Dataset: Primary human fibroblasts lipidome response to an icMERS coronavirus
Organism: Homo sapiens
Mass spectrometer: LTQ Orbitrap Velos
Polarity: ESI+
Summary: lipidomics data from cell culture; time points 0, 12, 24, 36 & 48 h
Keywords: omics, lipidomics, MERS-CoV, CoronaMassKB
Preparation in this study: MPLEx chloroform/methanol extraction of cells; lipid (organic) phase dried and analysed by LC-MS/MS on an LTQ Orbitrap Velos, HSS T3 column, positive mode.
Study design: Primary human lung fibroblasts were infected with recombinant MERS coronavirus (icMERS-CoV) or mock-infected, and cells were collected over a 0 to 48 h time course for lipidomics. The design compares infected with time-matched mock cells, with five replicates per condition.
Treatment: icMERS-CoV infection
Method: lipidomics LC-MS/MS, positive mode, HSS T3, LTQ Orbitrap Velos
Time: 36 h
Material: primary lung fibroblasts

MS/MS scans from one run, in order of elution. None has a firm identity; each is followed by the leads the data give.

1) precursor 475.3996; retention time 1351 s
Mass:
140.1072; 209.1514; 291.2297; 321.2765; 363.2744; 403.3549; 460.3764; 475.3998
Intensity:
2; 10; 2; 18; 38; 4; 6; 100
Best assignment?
Candidate ion formulas, none certain: C28H51N4O2+ 0.32.

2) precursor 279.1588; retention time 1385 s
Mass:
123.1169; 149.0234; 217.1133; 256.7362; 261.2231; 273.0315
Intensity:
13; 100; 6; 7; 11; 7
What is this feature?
[M+H]+ of C16H22O4; a weak lead is Dibutyl phthalate, CCCCOC(=O)c1ccccc1C(=O)OCCCC or something close to it. (p = 0.50).
Candidates for C16H22O4 [M+H]+, with the chance of each: Dibutyl phthalate, CCCCOC(=O)c1ccccc1C(=O)OCCCC (0.50); Diisobutyl phthalate, CC(C)COC(=O)c1ccccc1C(=O)OCC(C)C (0.07); MEHP, CCCCC(CC)COC(=O)c1ccccc1C(=O)O (0.05); something else (0.38)

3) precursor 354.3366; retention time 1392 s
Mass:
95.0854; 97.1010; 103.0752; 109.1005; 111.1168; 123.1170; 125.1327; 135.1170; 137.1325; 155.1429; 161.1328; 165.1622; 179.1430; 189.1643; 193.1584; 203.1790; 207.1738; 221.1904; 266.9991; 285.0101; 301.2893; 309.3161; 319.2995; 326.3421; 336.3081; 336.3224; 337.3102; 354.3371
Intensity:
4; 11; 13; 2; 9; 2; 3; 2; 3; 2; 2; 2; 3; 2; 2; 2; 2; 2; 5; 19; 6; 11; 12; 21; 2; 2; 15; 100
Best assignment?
Neutral losses: NH3 to 337.3102, CO to 326.3421, H2O + NH3 to 319.2995, CH3NO to 309.3161. Likely formula C22H43NO2 ([M+H]+, ion C22H44NO2+). (p = 0.70)

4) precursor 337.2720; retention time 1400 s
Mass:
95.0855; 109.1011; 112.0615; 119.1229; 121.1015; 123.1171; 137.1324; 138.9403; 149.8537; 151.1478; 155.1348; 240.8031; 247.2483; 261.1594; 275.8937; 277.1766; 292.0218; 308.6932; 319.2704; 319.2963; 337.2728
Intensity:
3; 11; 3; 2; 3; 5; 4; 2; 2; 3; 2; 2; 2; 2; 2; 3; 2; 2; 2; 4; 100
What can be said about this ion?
Low-mass fragments fit 137.1324 C10H17+, 123.1171 C9H15+, 109.1011 C8H13+.

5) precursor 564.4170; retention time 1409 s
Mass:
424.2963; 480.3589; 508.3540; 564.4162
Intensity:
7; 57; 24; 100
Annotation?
Neutral losses: C4H8 to 508.3540. Ion formula probably C35H54N3O3+. (p = 0.52)

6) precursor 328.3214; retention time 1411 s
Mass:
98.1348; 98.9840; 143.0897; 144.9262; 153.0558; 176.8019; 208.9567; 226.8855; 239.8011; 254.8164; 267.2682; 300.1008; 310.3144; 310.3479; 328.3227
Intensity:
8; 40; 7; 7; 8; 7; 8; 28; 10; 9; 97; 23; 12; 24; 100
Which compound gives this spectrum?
Composition C20H42NO2+; not identified further.

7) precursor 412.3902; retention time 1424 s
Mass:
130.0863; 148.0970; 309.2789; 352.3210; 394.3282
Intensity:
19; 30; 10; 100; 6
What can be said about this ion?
Low-mass fragments fit 148.0970 C6H14NO3+, 130.0863 C6H12NO2+. Candidate ion formulas, none certain: C24H50N3O2+ 0.25.

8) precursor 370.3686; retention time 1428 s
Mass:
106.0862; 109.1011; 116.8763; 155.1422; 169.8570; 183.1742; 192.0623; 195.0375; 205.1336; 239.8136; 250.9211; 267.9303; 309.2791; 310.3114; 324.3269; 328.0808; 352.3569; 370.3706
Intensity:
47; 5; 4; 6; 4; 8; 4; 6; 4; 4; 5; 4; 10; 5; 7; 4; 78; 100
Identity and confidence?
Neutral losses: H2O to 352.3569. Low-mass fragments fit 109.1011 C8H13+, 106.0862 C4H12NO2+. Candidate ion formulas, none certain: C23H48NO2+ 0.93. If right, neutral C23H47NO2, [M+H]+.
